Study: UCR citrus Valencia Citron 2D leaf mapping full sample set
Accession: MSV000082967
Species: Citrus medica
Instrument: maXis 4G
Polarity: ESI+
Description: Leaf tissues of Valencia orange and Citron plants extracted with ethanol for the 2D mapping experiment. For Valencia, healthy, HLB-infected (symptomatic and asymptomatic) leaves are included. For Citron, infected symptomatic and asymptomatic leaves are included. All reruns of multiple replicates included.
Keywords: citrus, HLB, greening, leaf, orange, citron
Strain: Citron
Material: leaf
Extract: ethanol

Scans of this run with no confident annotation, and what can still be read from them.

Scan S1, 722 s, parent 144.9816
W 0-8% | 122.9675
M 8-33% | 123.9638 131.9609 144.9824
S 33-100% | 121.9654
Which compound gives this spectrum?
Reads as inorganic or metal-containing ion.

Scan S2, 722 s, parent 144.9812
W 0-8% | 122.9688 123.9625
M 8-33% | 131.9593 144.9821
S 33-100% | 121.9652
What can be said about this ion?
Reads as inorganic or metal-containing ion.

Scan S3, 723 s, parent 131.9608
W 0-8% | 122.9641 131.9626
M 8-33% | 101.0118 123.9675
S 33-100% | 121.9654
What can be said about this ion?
Reads as inorganic or metal-containing ion. A better scan would help confirm this.

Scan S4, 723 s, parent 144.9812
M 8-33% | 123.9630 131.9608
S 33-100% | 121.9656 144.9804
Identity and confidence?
Reads as inorganic or metal-containing ion.

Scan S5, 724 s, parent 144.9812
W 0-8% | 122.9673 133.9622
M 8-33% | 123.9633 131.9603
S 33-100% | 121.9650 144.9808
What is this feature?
Reads as inorganic or metal-containing ion.

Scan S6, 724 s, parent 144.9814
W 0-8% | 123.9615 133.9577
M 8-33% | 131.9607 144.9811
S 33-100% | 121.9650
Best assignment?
Reads as inorganic or metal-containing ion.

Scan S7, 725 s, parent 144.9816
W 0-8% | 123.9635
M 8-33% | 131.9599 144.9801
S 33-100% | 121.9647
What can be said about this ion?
Reads as inorganic or metal-containing ion.

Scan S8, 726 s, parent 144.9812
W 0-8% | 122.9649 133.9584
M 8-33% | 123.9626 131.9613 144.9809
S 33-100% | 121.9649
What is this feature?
Reads as inorganic or metal-containing ion.
